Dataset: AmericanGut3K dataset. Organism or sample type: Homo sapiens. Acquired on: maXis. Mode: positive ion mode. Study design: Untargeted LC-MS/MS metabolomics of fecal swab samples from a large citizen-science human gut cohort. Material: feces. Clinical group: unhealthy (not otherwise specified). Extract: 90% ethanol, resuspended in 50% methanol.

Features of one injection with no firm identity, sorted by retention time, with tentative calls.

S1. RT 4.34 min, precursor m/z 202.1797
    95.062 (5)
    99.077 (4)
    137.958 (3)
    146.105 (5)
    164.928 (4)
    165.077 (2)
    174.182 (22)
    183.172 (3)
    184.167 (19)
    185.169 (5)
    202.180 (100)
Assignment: Ion formula C11H24NO2+; adduct and structure open. This scan alone may not settle the call.

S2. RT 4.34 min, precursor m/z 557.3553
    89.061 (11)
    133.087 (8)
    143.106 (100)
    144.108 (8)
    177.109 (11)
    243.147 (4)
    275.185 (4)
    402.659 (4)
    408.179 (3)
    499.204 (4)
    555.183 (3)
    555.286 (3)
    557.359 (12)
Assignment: Ion formula probably C26H53O12+. This scan alone may not settle the call. Estimated probability 0.89.

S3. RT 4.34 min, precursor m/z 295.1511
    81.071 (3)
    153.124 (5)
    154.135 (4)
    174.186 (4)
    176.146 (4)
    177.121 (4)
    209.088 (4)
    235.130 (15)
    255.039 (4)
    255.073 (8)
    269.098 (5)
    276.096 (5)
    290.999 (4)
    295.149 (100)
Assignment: Precursor loses C2H4O2 to 235.130. Ion formula probably C14H24NaO5+.

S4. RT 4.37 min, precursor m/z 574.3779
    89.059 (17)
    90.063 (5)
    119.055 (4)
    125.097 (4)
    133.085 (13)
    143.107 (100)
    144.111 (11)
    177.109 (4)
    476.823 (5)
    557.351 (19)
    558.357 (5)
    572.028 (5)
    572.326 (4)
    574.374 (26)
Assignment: Precursor loses NH3 to 557.351. Ion C26H56NO12+, likely [M+NH4]+ of C26H52O12; structure open. This scan alone may not settle the call. Estimated probability 0.92.
Ranked candidates for C26H52O12 [M+NH4]+: CCCCCC(=O)OCCOCCOCCOCCOCCOCCOCCOCCOCCOCCO (0.39); CCC(C)(C)C(=O)OCCOCCOCCOCCOCCOCCOCCOCCOCCOCCO (0.09); none of these (0.52)

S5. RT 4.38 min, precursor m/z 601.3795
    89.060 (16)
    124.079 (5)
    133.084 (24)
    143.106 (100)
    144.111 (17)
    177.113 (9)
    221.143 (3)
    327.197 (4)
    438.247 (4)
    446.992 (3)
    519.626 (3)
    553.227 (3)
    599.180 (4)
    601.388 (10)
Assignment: Ion formula C28H57O13+; adduct and structure open. This scan alone may not settle the call. Estimated probability 0.90.

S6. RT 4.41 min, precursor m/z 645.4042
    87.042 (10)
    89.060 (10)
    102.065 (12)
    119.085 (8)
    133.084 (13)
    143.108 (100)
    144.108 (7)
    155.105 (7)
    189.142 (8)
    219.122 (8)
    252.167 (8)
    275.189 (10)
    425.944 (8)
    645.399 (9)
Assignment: Ion formula C30H61O14+; adduct and structure open. This scan alone may not settle the call.

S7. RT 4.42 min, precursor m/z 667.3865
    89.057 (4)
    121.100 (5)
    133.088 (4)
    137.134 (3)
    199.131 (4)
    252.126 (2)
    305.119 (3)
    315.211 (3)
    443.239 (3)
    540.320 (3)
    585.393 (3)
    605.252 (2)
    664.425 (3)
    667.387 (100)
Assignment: Ion formula C30H60NaO14+; adduct and structure open. This ion alone may not settle the call.

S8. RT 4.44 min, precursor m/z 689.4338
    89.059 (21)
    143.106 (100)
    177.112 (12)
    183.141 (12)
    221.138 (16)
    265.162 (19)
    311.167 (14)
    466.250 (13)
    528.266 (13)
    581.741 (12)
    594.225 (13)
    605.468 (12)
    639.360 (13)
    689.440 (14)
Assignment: Ion formula probably C32H65O15+. This ion alone may not settle the call. Estimated probability 0.74.

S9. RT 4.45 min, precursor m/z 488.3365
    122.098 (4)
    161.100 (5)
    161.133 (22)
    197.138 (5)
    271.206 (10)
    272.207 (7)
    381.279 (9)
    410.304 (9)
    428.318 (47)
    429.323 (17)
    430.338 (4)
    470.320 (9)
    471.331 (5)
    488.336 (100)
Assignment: Ion formula C29H46NO5+; adduct and structure open.

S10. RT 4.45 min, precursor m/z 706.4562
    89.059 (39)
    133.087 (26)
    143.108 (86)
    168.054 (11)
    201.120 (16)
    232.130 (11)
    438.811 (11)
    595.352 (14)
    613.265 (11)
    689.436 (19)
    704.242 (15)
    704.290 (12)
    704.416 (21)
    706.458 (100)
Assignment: Ion formula probably C32H68NO15+. This scan alone may not settle the call.

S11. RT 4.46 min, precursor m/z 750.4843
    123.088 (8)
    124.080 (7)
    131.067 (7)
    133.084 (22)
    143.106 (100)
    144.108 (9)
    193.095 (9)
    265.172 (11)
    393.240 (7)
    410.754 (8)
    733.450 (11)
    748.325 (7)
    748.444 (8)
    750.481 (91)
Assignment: Ion C34H72NO16+, likely [M+NH4]+ of C34H68O16; structure open. This scan alone may not settle the call. Estimated probability 0.83.
Ranked candidates for C34H68O16 [M+NH4]+: CCCCCC(=O)OCCOCCOCCOCCOCCOCCOCCOCCOCCOCCOCCOCCOCCOCCO (in silico) (0.16); none of these (0.84)

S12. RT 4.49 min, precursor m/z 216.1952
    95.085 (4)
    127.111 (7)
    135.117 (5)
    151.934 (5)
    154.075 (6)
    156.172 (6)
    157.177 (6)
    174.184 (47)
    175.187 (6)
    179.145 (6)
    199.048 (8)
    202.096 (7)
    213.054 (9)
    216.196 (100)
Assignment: Precursor loses C2H2O to 174.184. Fragments: 174.184 C10H24NO+, 127.111 C8H15O+. Ion formula probably C12H26NO2+. Estimated probability 0.82.
Ranked candidates for C12H25NO2 [M+H]+: 4-(hexylamino)butyl acetate, CCCCCCNCCCCOC(C)=O (0.14); 8-(dimethylamino)octyl acetate, CC(=O)OCCCCCCCCN(C)C (0.09); N-[5-(hydroxymethyl)-7-methyloctyl]acetamide, CC(=O)NCCCCC(CO)CC(C)C (0.03); none of these (0.74)

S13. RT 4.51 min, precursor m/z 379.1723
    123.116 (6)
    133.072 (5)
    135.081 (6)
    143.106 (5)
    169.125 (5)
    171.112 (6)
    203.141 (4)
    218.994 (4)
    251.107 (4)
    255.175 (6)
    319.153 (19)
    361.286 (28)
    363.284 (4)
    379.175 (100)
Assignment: Precursor loses C6H8O6 to 203.141. By mass alone: 135.081 C9H11O+, 123.116 C9H15+. No confident formula. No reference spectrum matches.

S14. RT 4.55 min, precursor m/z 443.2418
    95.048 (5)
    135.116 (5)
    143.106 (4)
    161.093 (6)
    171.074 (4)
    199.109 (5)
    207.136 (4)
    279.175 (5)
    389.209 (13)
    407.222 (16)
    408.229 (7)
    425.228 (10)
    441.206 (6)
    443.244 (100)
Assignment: Precursor loses 3 H2O to 389.209. Ion formula probably C26H35O6+.

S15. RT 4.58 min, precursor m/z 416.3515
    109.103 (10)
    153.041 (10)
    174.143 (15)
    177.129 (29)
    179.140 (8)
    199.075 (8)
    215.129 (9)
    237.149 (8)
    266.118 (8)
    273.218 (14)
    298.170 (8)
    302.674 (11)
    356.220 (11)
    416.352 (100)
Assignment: Ion formula probably C27H46NO2+.

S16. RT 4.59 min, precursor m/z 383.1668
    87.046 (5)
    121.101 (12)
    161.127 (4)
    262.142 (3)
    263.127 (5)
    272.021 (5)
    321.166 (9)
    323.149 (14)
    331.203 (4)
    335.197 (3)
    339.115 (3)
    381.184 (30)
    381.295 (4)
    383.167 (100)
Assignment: Ion formula probably C17H28NaO8+. This scan alone may not settle the call.

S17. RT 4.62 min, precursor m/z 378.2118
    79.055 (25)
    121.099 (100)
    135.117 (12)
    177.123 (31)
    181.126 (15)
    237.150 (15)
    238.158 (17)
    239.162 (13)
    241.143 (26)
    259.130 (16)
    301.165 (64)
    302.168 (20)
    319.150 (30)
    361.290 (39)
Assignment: Ion formula probably C17H32NO8+. This scan alone may not settle the call. Some main peaks are unassigned, so the spectrum may be mixed.

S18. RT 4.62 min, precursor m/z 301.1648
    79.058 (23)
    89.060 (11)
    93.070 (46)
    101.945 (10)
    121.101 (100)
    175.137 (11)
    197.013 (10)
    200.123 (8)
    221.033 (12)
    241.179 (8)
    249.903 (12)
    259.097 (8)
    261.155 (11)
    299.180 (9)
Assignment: Precursor loses C6H12O6 to 121.101. Ion formula probably C15H25O6+. Estimated probability 0.81.

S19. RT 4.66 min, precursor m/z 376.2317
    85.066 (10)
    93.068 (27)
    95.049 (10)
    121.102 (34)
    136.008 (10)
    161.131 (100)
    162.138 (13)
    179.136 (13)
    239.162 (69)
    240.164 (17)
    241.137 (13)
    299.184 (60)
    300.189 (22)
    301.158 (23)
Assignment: Ion C18H34NO7+, likely [M+NH4]+ of C18H30O7; structure open. This scan alone may not settle the call. Estimated probability 0.89.

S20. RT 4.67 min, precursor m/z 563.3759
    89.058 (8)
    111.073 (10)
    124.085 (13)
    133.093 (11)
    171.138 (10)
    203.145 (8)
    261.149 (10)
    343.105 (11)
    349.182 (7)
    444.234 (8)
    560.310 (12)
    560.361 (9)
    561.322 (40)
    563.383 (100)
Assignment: By mass alone: 171.138 C10H19O2+, 89.058 C4H9O2+. Possible markers: 89.058 (polyethylene glycol unit). No confident formula. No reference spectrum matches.

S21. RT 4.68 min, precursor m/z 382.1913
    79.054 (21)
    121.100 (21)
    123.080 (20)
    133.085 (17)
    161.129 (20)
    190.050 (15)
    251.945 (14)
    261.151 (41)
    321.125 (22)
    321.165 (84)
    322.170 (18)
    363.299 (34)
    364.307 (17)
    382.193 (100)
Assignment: By mass alone: 121.100 C9H13+, 79.054 C6H7+. No confident formula. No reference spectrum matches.

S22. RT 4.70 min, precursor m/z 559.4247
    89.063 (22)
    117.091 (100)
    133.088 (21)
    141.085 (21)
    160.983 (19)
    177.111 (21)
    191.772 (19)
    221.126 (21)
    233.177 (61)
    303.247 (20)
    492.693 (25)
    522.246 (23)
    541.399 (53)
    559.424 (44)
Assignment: By mass alone: 117.091 C6H13O2+. No confident formula. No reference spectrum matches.

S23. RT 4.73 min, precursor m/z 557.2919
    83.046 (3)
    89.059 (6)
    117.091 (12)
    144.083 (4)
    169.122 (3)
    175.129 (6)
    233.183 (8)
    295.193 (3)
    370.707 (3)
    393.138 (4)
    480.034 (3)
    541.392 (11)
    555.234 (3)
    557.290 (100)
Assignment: Precursor loses C12H20O10 to 233.183. By mass alone: 89.059 C4H9O2+. Possible markers: 89.059 (polyethylene glycol unit). No confident formula. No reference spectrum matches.

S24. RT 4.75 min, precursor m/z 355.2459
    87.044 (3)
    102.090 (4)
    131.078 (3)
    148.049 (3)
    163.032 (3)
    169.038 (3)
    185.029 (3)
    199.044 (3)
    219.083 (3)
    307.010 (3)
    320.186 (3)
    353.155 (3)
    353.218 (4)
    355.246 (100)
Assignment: Ion formula probably C18H36NaO5+. This ion alone may not settle the call.

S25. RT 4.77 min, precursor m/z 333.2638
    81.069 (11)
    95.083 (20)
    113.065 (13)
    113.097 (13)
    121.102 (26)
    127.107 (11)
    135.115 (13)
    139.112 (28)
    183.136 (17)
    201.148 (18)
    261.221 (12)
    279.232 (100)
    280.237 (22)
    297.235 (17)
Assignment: Precursor loses 3 H2O to 279.232. Ion C18H37O5+, likely [M+H]+ of C18H36O5; structure open. Likely class: Fatty Acyls. Estimated probability 0.82.
Ranked candidates for C18H36O5 [M+H]+: Isophloionolic acid, O=C(O)CCCCCCCC(O)C(O)CCCCCCCCO (0.04); 9,10,12-trihydroxyoctadecanoic acid, CCCCCCC(O)CC(O)C(O)CCCCCCCC(=O)O (0.04); 9,10,13-trihydroxystearic acid, CCCCCC(O)CCC(O)C(O)CCCCCCCC(=O)O (0.03); none of these (0.89)

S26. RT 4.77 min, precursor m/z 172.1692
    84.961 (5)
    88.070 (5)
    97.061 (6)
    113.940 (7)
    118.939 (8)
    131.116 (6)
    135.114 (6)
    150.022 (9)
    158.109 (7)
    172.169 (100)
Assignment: Ion formula probably C10H22NO+.

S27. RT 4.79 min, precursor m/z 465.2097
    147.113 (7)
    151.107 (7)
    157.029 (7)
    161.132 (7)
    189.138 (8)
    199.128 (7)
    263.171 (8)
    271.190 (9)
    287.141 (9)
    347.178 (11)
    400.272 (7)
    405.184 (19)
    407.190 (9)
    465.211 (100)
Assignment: Ion formula probably C22H34NaO9+. This scan alone may not settle the call.

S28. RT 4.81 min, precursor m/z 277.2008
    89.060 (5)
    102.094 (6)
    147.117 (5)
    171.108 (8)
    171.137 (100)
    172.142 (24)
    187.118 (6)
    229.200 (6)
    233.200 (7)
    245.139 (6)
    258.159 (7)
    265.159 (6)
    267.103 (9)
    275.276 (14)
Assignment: Ion formula probably C14H29O5+. This scan alone may not settle the call. Estimated probability 0.79.

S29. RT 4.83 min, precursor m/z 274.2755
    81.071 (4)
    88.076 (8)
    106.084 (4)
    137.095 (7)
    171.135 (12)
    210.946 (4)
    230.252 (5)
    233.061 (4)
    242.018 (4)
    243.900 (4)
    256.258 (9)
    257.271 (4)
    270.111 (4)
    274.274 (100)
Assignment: Ion formula probably C16H36NO2+. This scan alone may not settle the call.
